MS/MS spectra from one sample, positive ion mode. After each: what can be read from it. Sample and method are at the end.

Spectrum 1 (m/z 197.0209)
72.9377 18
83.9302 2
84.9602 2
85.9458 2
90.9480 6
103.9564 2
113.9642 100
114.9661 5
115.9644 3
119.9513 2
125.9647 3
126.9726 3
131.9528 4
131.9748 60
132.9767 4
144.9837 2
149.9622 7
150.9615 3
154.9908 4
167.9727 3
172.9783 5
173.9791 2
Likely inorganic or metal-containing ion. Elutes at 383 s.

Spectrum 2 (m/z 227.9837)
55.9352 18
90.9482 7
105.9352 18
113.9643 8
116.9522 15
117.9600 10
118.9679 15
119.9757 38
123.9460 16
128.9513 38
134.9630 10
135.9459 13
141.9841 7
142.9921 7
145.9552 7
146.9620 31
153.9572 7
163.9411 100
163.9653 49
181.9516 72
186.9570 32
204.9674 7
Likely inorganic or metal-containing ion. Elutes at 386 s.

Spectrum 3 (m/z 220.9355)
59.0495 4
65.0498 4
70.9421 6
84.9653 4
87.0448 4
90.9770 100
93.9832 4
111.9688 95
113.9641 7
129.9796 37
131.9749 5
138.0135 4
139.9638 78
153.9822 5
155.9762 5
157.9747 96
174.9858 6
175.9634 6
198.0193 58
Likely inorganic or metal-containing ion. Elutes at 387 s.

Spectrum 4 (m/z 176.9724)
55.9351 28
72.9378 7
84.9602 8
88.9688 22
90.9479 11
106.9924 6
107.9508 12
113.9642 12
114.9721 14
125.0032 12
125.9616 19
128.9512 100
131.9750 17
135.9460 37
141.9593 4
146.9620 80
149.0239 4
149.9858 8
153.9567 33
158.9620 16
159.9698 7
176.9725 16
Likely inorganic or metal-containing ion. Elutes at 388 s.

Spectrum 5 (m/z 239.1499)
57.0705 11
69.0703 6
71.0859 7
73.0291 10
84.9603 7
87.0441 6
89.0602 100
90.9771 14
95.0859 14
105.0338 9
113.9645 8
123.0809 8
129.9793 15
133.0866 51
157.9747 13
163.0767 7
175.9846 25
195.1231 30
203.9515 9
[M+H]+ of C10H22O6; best candidate, uncertain: pentaethylene glycol, OCCOCCOCCOCCOCCO. Elutes at 391 s.
Possible structures for C10H22O6 [M+H]+ (probability): pentaethylene glycol, OCCOCCOCCOCCOCCO 0.52 | none of these 0.48
Assigned peaks: 57.0705 C4H9+ | 69.0703 C5H9+ | 71.0859 C5H11+ | 73.0291 C3H5O2+ | 87.0441 C4H7O2+ | 89.0602 C4H9O2+ | 95.0859 C7H11+ | 105.0338 C7H5O+ | 123.0809 C8H11O+ | 133.0866 C6H13O3+ | 195.1231 C8H19O5+

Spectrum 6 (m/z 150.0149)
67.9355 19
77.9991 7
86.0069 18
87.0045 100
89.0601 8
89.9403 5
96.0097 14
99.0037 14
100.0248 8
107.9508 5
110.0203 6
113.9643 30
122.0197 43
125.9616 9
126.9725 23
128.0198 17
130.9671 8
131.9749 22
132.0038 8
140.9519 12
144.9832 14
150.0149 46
Precursor loses CO to 122.0197. No confident formula. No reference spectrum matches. Elutes at 393 s.

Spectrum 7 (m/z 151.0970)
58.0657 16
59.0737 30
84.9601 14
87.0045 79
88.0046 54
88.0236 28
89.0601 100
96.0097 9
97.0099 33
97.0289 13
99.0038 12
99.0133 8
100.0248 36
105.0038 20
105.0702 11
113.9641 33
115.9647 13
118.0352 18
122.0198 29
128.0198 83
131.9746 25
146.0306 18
[M+H]+ of C6H14O4; best candidate, uncertain: Triethylene glycol, OCCOCCOCCO. Much of the strong signal is not assigned to this ion. Elutes at 403 s.

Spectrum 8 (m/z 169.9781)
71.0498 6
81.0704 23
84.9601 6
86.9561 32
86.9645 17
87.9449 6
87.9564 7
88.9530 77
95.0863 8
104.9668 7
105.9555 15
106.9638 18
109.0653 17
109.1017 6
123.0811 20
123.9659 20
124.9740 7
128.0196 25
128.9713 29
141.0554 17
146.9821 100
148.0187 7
Likely inorganic or metal-containing ion. A better scan would help confirm this. Elutes at 406 s.

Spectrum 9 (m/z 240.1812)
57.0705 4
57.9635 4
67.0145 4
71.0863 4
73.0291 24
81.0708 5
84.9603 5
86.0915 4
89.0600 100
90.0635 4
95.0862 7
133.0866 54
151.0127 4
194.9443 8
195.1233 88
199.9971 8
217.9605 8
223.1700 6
Likely 3,6,9,12-Tetraoxatetradecan-1-ol, CCOCCOCCOCCOCCO (C10H22O5, [M+NH4]+). Elutes at 410 s.
Possible structures for C10H22O5 [M+NH4]+ (probability): 3,6,9,12-Tetraoxatetradecan-1-ol, CCOCCOCCOCCOCCO 0.72 | none of these 0.28
Assigned peaks: 57.0705 C4H9+ | 71.0863 C5H11+ | 73.0291 C3H5O2+ | 81.0708 C6H9+ | 89.0600 C4H9O2+ | 95.0862 C7H11+ | 195.1233 C8H19O5+

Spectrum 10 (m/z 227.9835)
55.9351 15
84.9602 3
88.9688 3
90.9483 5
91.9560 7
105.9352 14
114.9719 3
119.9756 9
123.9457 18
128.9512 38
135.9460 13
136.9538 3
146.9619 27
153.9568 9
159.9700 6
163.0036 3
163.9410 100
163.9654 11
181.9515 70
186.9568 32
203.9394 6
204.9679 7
Likely inorganic or metal-containing ion. Elutes at 410 s.

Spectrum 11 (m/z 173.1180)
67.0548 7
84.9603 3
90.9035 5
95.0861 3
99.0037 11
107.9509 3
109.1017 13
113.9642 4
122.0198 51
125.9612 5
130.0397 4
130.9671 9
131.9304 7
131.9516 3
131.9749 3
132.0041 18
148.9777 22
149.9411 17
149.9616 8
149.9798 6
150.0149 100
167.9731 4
Tentative composition C9H17O3+. The call may need more than this one scan. Much of the strong signal is not assigned to this ion. Elutes at 412 s.

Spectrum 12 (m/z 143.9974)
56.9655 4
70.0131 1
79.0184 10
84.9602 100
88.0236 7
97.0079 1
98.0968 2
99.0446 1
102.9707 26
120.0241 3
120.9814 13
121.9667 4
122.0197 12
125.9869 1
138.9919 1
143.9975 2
Likely inorganic or metal-containing ion. Elutes at 417 s.

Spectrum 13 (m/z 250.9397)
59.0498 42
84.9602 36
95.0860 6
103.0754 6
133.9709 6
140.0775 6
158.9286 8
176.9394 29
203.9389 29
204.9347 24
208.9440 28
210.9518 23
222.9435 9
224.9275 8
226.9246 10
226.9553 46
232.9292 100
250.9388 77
Likely inorganic or metal-containing ion. Elutes at 420 s.

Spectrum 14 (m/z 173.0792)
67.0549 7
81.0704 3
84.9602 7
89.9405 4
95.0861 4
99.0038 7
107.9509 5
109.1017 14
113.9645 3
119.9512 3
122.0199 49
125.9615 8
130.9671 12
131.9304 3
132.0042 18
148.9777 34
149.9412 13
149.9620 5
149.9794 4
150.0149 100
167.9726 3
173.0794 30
Tentative composition C6H14NaO4+. Another ion of the same compound would help confirm this. Much of the strong signal is not assigned to this ion. Elutes at 425 s.

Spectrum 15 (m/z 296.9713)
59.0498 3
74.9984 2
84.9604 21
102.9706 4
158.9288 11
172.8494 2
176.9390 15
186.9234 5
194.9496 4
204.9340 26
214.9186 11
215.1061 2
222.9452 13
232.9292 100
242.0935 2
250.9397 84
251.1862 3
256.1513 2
Likely inorganic or metal-containing ion. Elutes at 431 s.

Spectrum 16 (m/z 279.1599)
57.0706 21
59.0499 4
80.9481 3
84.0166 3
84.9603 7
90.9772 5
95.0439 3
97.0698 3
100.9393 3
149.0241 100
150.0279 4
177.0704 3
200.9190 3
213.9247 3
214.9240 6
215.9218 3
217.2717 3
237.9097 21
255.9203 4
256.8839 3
By mass alone: 57.0706 C4H9+. Formula candidates: C16H23O4+ (35% of fragment height). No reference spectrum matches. Elutes at 436 s.

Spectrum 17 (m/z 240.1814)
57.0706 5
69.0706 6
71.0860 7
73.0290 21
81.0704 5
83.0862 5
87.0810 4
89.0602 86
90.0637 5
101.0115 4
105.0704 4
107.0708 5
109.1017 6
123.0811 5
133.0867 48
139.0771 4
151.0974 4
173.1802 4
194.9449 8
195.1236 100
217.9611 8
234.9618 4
[M+NH4]+ of C10H22O5; a weak lead is 3,6,9,12-Tetraoxatetradecan-1-ol, CCOCCOCCOCCOCCO or something close to it. Likely class: Organooxygen compounds. Elutes at 440 s.
Possible structures for C10H22O5 [M+NH4]+ (probability): 3,6,9,12-Tetraoxatetradecan-1-ol, CCOCCOCCOCCOCCO 0.43 | none of these 0.57
Assigned peaks: 57.0706 C4H9+ | 69.0706 C5H9+ | 71.0860 C5H11+ | 73.0290 C3H5O2+ | 81.0704 C6H9+ | 83.0862 C6H11+ | 89.0602 C4H9O2+ | 105.0704 C8H9+ | 107.0708 C4H11O3+ | 109.1017 C8H13+ | 123.0811 C8H11O+ | 151.0974 C6H15O4+ | 195.1236 C8H19O5+

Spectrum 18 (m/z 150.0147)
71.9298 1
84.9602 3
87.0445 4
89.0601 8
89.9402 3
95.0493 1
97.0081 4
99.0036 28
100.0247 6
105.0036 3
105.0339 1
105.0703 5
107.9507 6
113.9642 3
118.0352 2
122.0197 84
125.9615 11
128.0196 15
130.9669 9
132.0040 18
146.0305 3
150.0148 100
Precursor loses H2O to 132.0040, CO to 122.0197. No confident formula. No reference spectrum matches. Elutes at 445 s.

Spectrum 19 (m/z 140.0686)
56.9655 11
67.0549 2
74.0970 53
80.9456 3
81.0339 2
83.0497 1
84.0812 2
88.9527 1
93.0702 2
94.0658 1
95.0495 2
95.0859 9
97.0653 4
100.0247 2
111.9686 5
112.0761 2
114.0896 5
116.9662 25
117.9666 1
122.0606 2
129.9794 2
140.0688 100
Tentative composition C5H11NNaO2+. The call may need more than this one scan. Elutes at 446 s.

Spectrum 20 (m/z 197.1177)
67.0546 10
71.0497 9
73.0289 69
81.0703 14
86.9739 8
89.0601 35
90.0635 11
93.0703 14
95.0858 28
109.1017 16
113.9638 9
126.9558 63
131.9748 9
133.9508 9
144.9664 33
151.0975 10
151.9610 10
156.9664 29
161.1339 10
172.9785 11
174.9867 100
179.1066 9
Tentative composition C11H17O3+. Much of the strong signal is not assigned to this ion. Elutes at 452 s.

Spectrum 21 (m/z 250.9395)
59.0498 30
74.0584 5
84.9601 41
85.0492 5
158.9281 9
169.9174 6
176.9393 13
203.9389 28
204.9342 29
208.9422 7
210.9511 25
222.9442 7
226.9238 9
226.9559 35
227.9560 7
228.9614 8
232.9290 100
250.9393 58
Likely inorganic or metal-containing ion. Elutes at 454 s.

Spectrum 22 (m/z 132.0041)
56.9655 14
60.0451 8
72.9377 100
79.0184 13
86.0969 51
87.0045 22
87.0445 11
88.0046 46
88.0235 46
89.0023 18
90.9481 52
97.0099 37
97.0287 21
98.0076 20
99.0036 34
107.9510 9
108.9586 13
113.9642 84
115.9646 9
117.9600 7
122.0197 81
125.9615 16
No confident formula. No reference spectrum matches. Elutes at 458 s.
